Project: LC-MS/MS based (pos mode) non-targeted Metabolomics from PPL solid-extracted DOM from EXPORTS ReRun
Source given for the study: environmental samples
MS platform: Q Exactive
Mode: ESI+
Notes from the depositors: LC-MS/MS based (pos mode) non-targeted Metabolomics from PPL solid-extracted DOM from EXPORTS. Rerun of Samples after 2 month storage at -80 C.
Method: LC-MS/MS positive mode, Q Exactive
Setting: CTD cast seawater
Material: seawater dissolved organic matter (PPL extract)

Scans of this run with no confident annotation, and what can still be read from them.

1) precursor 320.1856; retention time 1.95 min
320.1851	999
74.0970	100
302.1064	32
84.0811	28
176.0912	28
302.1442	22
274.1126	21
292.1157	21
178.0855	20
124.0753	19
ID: Ion formula probably C18H26NO4+.

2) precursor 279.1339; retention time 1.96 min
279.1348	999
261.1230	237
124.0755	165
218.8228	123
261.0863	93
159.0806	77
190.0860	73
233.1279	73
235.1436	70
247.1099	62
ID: Ion formula probably C14H19N2O4+.
Peak assignments: m/z 279.1348 C14H19N2O4+ (precursor); m/z 190.0860 C11H12NO2+ (C3H7NO2 lost); m/z 159.0806 C11H11O+; m/z 124.0755 C7H10NO+

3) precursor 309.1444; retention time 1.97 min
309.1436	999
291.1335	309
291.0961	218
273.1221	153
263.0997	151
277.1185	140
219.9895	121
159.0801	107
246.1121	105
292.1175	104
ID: Ion formula probably C15H21N2O5+.

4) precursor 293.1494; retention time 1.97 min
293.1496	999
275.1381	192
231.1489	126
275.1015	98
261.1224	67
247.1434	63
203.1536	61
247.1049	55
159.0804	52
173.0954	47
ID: Composition C15H21N2O4+; not identified further. This scan alone may not settle the call.

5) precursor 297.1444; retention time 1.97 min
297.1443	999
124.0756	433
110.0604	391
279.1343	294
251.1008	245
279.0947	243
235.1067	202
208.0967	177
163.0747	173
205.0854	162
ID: Ion formula probably C14H21N2O5+.
Peak assignments: m/z 297.1443 C14H21N2O5+ (precursor); m/z 279.1343 C14H19N2O4+ (H2O lost); m/z 208.0967 C11H14NO3+ (C3H7NO2 lost); m/z 124.0756 C7H10NO+; m/z 110.0604 C6H8NO+

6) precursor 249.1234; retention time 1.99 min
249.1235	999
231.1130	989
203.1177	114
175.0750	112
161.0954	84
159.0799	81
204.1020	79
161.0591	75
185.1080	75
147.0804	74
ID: Ion C13H17N2O3+, likely [M+H]+ of C13H16N2O3; structure open.
Peak assignments: m/z 249.1235 C13H17N2O3+ (precursor); m/z 231.1130 C13H15N2O2+ (H2O lost); m/z 204.1020 C12H14NO2+ (CH3NO lost); m/z 203.1177 C12H15N2O+ (CH2O2 lost); m/z 185.1080 C12H13N2+ (CH2O2 + H2O lost); m/z 175.0750 C11H11O2+ (C2H6N2O lost); m/z 147.0804 C10H11O+

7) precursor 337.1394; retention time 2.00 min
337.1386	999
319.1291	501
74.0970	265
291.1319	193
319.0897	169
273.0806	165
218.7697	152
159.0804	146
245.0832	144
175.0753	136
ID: Ion formula probably C16H21N2O6+.
Peak assignments: m/z 337.1386 C16H21N2O6+ (precursor); m/z 319.1291 C16H19N2O5+ (H2O lost); m/z 175.0753 C11H11O2+; m/z 159.0804 C11H11O+; m/z 74.0970 C4H12N+

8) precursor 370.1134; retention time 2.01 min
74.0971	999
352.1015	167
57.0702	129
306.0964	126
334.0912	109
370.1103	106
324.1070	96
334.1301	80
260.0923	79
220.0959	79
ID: Ion formula probably C16H20NO9+.
Peak assignments: m/z 370.1103 C16H20NO9+ (precursor); m/z 306.0964 C12H18O9+•; m/z 260.0923 C14H14NO4+; m/z 74.0971 C4H12N+; m/z 57.0702 C4H9+

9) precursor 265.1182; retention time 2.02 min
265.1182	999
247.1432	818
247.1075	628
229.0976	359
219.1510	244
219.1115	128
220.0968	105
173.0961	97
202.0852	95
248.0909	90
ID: Composition C13H17N2O4+; not identified further. This scan alone may not settle the call.

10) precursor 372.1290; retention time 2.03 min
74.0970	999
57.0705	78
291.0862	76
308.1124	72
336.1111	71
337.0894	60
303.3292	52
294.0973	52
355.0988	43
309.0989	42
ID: Ion formula probably C16H22NO9+. This scan alone may not settle the call.
Peak assignments: m/z 294.0973 C14H16NO6+ (C2H6O3 lost); m/z 291.0862 C15H15O6+ (CH7NO3 lost); m/z 57.0705 C4H9+

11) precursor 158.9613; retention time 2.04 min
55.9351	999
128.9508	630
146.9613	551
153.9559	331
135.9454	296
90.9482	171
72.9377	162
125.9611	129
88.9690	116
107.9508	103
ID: Likely inorganic or metal-containing ion.

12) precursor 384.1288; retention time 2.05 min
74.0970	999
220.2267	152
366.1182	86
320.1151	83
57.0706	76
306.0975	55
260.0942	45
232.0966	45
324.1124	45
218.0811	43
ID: Ion formula probably C17H22NO9+. This scan alone may not settle the call.
Peak assignments: m/z 366.1182 C17H20NO8+ (H2O lost); m/z 306.0975 C15H16NO6+ (C2H6O3 lost); m/z 232.0966 C13H14NO3+; m/z 218.0811 C12H12NO3+; m/z 74.0970 C4H12N+; m/z 57.0706 C4H9+

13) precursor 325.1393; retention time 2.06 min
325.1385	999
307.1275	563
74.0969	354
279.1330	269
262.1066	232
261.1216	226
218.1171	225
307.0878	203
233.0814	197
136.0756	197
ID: Composition C15H21N2O6+; not identified further. This scan alone may not settle the call.
Peak assignments: m/z 325.1385 C15H21N2O6+ (precursor); m/z 233.0814 C13H13O4+ (C2H8N2O2 lost); m/z 136.0756 C8H10NO+; m/z 74.0969 C4H12N+

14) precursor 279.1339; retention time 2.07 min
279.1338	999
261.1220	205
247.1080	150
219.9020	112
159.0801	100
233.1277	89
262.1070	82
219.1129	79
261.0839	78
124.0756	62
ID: Ion C14H19N2O4+, likely [M+H]+ of C14H18N2O4; structure open. This scan alone may not settle the call.
Peak assignments: m/z 279.1338 C14H19N2O4+ (precursor); m/z 247.1080 C13H15N2O3+ (CH4O lost); m/z 219.1129 C12H15N2O2+ (C2H4O2 lost); m/z 159.0801 C11H11O+; m/z 124.0756 C7H10NO+
Ranked candidates for C14H18N2O4 [M+H]+: 10% alpha-ribazole, Cc1cc2ncn(C3OC(CO)C(O)C3O)c2cc1C; 90% something else

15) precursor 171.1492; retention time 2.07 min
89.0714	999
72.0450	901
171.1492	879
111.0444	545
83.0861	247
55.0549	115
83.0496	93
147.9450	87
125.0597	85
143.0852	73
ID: Ion C9H19N2O+, likely [M+H]+ of C9H18N2O; structure open. This scan alone may not settle the call.
Peak assignments: m/z 171.1492 C9H19N2O+ (precursor); m/z 89.0714 C3H9N2O+ (C6H10 lost); m/z 83.0861 C6H11+ (C3H8N2O lost); m/z 83.0496 C5H7O+ (C4H12N2 lost); m/z 72.0450 C3H6NO+ (C6H13N lost); m/z 55.0549 C4H7+
Ranked candidates for C9H18N2O [M+H]+: 39% 3-Cyclohexyl-1,1-dimethylurea, CN(C)C(=O)NC1CCCCC1; 61% something else
